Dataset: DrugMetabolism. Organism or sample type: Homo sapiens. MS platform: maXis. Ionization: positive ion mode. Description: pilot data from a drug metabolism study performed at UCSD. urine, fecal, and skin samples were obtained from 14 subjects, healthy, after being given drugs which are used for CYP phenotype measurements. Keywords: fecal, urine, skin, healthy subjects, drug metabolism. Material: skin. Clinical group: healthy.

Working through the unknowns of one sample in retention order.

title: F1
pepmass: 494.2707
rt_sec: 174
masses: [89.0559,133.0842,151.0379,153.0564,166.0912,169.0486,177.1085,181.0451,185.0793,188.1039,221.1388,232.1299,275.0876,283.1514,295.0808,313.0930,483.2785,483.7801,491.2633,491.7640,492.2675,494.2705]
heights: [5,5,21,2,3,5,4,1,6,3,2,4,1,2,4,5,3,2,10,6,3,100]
ion: [null,"C6H13O3+","C8H7O3+",null,null,"C8H9O4+",null,null,"C9H13O4+",null,"C10H21O5+",null,"C15H15O5+","C15H23O5+","C14H15O7+ (loss of C12H25NO)","C14H17O8+ (loss of C12H23N)",null,null,null,null,null,null]
Result: Ion formula probably C26H40NO8+. This ion alone may not settle the call.

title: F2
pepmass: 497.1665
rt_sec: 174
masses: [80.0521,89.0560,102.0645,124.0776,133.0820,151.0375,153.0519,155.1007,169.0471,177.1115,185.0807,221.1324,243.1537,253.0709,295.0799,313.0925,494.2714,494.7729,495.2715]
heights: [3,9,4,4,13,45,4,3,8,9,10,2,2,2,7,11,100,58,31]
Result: Ion formula probably C23H29O12+. Much of the strong signal is not assigned to this ion.

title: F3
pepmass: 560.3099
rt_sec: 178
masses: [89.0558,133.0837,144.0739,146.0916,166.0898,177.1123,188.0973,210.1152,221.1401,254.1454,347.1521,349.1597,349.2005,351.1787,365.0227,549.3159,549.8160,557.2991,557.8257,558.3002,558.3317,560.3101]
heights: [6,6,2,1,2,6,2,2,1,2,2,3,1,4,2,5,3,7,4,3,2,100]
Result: Ion formula probably C27H46NO11+. This scan alone may not settle the call.

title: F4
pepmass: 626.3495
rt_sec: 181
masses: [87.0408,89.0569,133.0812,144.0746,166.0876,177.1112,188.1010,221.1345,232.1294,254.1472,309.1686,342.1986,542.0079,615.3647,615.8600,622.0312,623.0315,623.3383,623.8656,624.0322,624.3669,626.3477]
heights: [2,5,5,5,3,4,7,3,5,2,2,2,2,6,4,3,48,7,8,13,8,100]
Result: Ion formula probably C32H52NO11+. This scan alone may not settle the call.

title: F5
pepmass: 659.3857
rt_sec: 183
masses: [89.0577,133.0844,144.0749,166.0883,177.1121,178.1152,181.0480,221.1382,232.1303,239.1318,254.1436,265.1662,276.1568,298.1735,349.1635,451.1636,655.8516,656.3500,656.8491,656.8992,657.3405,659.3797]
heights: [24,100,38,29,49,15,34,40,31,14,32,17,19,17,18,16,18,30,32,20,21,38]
ion: [null,null,null,null,null,null,null,null,null,null,"C7H20N5O5+",null,null,null,null,"C17H23N8O7+",null,null,null,null,null,"precursor"]
Result: Ion formula probably C32H51N8O7+. The call may need more than this one scan.
Possible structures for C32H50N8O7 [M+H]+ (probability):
  CC(C)CC(NC(=O)C(Cc1cnc[nH]1)NC(=O)C(N)C(C)C)C(=O)N1CCCC1C(=O)N1CCCC1C(=O)N1CCCC1C(=O)O: 15%
  none of these: 85%

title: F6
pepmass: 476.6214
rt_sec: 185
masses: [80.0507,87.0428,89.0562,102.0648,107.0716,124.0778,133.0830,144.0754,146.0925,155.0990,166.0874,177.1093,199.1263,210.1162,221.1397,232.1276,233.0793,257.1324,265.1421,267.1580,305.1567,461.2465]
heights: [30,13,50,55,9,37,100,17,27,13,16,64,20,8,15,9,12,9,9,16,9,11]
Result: Fragments with one fitting formula: 87.0428 C4H7O2+, 80.0507 C5H6N+.

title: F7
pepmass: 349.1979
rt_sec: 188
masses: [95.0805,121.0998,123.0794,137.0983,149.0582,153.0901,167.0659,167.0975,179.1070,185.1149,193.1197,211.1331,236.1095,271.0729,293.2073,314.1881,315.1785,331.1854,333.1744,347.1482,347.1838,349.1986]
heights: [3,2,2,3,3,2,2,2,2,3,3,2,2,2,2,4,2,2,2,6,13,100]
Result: Composition C20H29O5+; not identified further. This scan alone may not settle the call.

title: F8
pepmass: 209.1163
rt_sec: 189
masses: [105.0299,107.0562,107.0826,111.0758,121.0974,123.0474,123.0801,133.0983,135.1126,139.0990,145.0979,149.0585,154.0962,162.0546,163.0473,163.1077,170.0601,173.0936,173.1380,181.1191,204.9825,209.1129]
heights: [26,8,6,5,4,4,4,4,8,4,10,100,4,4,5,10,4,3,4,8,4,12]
ion: [null,null,null,null,null,null,"C8H11O+ (loss of C4H6O2)",null,null,null,null,"C9H9O2+ (loss of C3H8O)",null,null,null,null,null,null,null,null,null,null]
Result: Ion formula probably C12H17O3+.

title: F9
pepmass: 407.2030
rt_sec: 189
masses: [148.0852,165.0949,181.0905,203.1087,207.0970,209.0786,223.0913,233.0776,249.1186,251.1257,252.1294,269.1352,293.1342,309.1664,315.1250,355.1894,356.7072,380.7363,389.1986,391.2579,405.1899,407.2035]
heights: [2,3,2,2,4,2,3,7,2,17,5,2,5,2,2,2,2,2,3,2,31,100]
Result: Ion formula probably C22H31O7+. This scan alone may not settle the call.

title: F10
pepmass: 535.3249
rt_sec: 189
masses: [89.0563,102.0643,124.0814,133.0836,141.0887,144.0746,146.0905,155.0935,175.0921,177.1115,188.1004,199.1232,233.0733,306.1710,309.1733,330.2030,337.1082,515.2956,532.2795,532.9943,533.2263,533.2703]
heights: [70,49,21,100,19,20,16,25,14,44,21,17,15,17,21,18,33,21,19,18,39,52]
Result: Fragments with one fitting formula: 146.0905 C5H12N3O2+, 144.0746 C5H10N3O2+, 102.0643 C3H8N3O+.

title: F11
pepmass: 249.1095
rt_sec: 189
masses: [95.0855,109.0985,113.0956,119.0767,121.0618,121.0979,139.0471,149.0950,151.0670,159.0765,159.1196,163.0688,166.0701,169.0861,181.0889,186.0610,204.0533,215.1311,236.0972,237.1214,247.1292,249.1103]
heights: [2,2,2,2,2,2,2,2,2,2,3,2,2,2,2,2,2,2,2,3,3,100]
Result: Composition C12H18NaO4+; not identified further. This ion alone may not settle the call.

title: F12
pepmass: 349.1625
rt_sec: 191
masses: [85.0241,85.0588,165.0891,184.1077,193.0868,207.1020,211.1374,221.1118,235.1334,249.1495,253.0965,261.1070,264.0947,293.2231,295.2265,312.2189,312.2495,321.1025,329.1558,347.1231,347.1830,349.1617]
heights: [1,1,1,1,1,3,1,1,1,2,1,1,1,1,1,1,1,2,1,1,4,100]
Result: Precursor loses HF to 329.1558.

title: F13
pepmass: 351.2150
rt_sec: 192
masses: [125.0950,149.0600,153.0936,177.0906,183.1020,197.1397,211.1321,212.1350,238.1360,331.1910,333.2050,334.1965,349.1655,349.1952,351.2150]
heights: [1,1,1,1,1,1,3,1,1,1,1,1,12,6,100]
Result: Ion formula probably C20H31O5+. This scan alone may not settle the call.

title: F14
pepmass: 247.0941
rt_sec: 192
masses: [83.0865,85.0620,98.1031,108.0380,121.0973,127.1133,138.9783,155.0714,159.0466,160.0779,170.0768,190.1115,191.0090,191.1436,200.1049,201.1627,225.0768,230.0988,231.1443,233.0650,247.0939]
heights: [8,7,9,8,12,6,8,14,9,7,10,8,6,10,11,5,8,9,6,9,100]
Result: Ion formula probably C12H16NaO4+. This scan alone may not settle the call.

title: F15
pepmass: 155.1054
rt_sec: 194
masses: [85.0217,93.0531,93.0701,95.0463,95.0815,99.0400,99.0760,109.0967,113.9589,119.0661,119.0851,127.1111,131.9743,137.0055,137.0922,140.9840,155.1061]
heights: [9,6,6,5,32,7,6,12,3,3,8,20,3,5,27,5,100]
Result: Composition C9H15O2+; not identified further. This scan alone may not settle the call.

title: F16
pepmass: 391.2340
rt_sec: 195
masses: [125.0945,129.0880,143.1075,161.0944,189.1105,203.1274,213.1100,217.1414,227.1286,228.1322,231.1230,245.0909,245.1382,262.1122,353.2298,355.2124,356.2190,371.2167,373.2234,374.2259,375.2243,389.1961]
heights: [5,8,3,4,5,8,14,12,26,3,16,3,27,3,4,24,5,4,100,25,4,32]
ion: ["C8H13O+",null,null,"C11H13O+","C9H17O4+","C10H19O4+ (loss of C9H16O4)","C11H17O4+ (loss of C8H18O4)","C11H21O4+ (loss of C8H14O4)","C12H19O4+ (loss of C7H16O4)",null,"C11H19O5+ (loss of C8H16O3)",null,"C12H21O5+ (loss of C7H14O3)",null,null,"C19H31O6+ (loss of 2 H2O)",null,null,"C19H33O7+ (loss of H2O)",null,null,null]
Result: Ion formula probably C19H35O8+.

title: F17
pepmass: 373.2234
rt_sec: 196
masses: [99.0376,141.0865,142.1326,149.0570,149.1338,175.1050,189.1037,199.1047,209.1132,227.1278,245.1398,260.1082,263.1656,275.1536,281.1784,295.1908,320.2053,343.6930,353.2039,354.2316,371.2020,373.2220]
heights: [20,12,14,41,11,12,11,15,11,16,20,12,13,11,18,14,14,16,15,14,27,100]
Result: Ion formula probably C19H33O7+. This ion alone may not settle the call. Much of the strong signal is not assigned to this ion.

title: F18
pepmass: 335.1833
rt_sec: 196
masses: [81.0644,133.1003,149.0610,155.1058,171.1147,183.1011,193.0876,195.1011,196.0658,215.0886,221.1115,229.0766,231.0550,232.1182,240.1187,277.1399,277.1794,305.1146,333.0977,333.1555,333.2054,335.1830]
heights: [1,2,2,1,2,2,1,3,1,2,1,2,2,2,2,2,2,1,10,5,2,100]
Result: Ion formula probably C17H28NaO5+. This ion alone may not settle the call.

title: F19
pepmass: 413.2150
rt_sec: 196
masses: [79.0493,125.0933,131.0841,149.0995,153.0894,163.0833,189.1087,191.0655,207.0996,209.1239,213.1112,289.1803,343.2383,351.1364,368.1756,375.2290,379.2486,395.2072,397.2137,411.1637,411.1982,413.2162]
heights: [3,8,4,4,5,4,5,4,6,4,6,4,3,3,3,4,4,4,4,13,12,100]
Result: Composition C19H34NaO8+; not identified further. This ion alone may not settle the call.

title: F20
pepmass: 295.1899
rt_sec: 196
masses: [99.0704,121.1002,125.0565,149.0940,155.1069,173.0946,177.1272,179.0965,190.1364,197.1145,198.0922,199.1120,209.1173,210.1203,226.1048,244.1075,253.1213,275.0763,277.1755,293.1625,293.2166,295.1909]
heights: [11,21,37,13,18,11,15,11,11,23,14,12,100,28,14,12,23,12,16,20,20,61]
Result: Ion formula probably C17H27O4+.

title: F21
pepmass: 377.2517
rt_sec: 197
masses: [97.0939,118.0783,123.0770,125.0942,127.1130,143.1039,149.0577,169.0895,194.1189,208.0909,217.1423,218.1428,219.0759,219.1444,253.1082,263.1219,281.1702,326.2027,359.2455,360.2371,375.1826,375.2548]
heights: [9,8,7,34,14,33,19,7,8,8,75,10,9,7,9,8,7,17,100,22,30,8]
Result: Composition C19H37O7+; not identified further. This scan alone may not settle the call.

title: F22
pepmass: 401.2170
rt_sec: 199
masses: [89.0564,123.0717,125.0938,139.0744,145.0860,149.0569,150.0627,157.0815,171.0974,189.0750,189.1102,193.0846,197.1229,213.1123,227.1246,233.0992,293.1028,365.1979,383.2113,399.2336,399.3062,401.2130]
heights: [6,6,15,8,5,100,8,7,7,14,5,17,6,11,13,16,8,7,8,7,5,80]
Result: Ion formula probably C20H33O8+. This ion alone may not settle the call.
